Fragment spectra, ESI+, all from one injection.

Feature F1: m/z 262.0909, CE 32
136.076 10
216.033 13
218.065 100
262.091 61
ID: [M+Na]+ of C9H13N5O3; best candidate, uncertain: Dihydrobiopterin, CC(O)C(O)C1=Nc2c([nH]c(N)nc2=O)NC1. (p = 0.63). Retention time: 1.9 min.
Annotated peaks: m/z 218.065 C7H9N5NaO2+ loss of C2H4O | m/z 262.091 C9H13N5NaO3+ (precursor)
Possible structures for C9H13N5O3 [M+Na]+ (probability): Dihydrobiopterin, CC(O)C(O)C1=Nc2c([nH]c(N)nc2=O)NC1: 63% | other: 37%

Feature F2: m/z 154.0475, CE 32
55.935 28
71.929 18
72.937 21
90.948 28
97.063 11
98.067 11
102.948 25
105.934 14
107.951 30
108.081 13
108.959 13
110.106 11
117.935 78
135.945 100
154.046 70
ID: Reads as inorganic or metal-containing ion. (p = 0.80). Retention time: 1.9 min.

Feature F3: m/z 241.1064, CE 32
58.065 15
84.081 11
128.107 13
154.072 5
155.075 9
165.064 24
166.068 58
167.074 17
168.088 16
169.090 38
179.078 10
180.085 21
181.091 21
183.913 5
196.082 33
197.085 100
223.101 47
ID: Small ions: 84.081 C5H10N+, 58.065 C3H8N+. No confident formula. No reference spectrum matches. The spectrum may be mixed. Retention time: 1.9 min.

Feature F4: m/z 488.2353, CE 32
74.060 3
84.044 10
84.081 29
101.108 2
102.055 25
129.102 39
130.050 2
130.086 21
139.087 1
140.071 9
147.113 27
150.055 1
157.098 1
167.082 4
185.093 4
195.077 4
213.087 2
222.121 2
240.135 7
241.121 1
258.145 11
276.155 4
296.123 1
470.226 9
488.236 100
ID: Likely formula C20H33N5O9 ([M+H]+, ion C20H34N5O9+). (p = 0.90). Retention time: 1.9 min.
Annotated peaks: m/z 74.060 C3H8NO+ | m/z 84.044 C4H6NO+ | m/z 84.081 C5H10N+ | m/z 101.108 C5H13N2+ | m/z 102.055 C4H8NO2+ | m/z 129.102 C6H13N2O+ | m/z 130.050 C5H8NO3+ | m/z 130.086 C6H12NO2+ | m/z 140.071 C7H10NO2+ | m/z 147.113 C6H15N2O2+ | m/z 167.082 C8H11N2O2+ | m/z 185.093 C8H13N2O3+ | m/z 195.077 C9H11N2O3+ | m/z 213.087 C9H13N2O4+ | m/z 240.135 C11H18N3O3+ | m/z 258.145 C11H20N3O4+ | m/z 276.155 C11H22N3O5+ | m/z 470.226 C20H32N5O8+ loss of H2O | m/z 488.236 C20H34N5O9+ (precursor)
Possible structures (probability): CC(O)C(NC(=O)C1CCC(=O)N1)C(=O)NC(CCC(=O)O)C(=O)NC(CCCCN)C(=O)O as [M+H]+ (in silico): 9% | CC(O)C(NC(=O)C(N)CCC(=O)O)C(=O)NC(CCC(=O)O)C(=O)NC(CCCCN)C(=O)O as [M+H-H2O]+ (in silico): 4% | other: 87%

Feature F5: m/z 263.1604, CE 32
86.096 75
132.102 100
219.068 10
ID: Ion formula probably C11H23N2O5+. Another ion of the same compound would help confirm this. (p = 0.87) The spectrum may be mixed. Retention time: 1.9 min.
Annotated peaks: m/z 86.096 C5H12N+ | m/z 132.102 C6H14NO2+

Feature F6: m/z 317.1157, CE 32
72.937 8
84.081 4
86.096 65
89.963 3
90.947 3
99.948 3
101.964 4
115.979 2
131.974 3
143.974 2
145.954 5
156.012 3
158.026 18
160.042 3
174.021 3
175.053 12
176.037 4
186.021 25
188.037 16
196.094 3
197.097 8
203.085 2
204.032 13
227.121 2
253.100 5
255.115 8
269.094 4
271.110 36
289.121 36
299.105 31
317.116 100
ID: Likely iron adduct ion: FeC12H25N2O4+. (p = 0.84). Retention time: 1.9 min.

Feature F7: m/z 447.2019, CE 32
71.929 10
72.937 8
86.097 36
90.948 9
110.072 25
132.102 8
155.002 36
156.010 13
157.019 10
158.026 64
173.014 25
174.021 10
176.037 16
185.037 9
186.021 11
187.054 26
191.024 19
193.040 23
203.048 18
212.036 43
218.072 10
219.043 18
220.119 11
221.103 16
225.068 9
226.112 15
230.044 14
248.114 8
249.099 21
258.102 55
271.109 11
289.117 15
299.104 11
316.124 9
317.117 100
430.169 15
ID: Likely iron adduct ion: FeC18H37N3O6+. (p = 0.61). Retention time: 1.9 min.

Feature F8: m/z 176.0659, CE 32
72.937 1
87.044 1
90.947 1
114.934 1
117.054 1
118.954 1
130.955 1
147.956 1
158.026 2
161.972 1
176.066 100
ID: Reads as inorganic or metal-containing ion. A better scan would help confirm this. (p = 0.78). Retention time: 1.9 min.

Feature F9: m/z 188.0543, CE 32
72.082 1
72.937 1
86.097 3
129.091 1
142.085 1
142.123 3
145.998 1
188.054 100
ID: Composition C6H7N5NaO+; not identified further. Another ion of the same compound would help confirm this. Retention time: 1.9 min.

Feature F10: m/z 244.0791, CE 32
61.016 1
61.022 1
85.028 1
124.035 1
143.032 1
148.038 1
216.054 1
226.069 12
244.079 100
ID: [M+Na]+ of C8H15NO6; best candidate, uncertain: N-Acetyl-D-Mannosamine, CC(=O)NC(C=O)C(O)C(O)C(O)CO. Likely class: Organooxygen compounds. (p = 0.68). Retention time: 1.9 min.
Annotated peaks: m/z 85.028 C4H5O2+ | m/z 143.032 C4H8NaO4+ | m/z 226.069 C8H13NNaO5+ loss of H2O | m/z 244.079 C8H15NNaO6+ (precursor)
Possible structures for C8H15NO6 [M+Na]+ (probability): N-Acetyl-D-Mannosamine, CC(=O)NC(C=O)C(O)C(O)C(O)CO: 68% | N-acetylglucosamine, CC(=O)NC1C(O)OC(CO)C(O)C1O: 7% | other: 25%

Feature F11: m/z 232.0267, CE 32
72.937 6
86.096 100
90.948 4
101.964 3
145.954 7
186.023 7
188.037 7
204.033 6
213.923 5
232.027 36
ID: Reads as inorganic or metal-containing ion. (p = 0.80). Retention time: 1.9 min.

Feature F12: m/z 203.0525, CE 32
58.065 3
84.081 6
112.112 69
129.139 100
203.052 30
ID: No confident formula. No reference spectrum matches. The spectrum may be mixed. Retention time: 2.0 min.

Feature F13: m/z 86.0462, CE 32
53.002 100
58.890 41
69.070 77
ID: Ion formula probably CH4N5+. The spectrum may be mixed. Retention time: 2.0 min.

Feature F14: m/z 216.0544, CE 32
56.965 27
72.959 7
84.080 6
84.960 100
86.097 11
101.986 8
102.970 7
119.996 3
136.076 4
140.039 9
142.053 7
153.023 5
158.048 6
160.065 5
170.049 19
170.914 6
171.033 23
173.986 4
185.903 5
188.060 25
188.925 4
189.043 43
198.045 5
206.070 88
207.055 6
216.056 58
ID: Likely calcium adduct ion: CaC7H14NO4+. (p = 0.83). Retention time: 2.0 min.

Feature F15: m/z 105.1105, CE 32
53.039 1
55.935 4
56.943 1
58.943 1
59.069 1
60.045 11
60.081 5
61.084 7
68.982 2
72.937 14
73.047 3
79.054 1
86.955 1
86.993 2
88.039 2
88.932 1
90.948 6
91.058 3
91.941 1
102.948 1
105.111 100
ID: No confident formula. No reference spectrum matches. Retention time: 2.0 min.

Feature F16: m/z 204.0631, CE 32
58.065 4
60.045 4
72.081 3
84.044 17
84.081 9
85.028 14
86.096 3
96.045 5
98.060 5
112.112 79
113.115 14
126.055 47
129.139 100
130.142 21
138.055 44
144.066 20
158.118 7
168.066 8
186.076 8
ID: Composition C9H11NNaO3+; not identified further. Another ion of the same compound would help confirm this. Some main peaks are unassigned, so the spectrum may be mixed. The spectrum may be mixed. Retention time: 2.0 min.

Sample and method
Source: Homo sapiens
Instrument: Thermo Q Exactive HF-X Orbitrap
This injection: material: seminal plasma; birth outcome: Not-live birth; clinical group: normal semen quality; seminal quality: NSQ; chromatography: Reversed phase; Acquity UPLC HSS T3 C18 (100 x 2.1mm, 1.8um)
Data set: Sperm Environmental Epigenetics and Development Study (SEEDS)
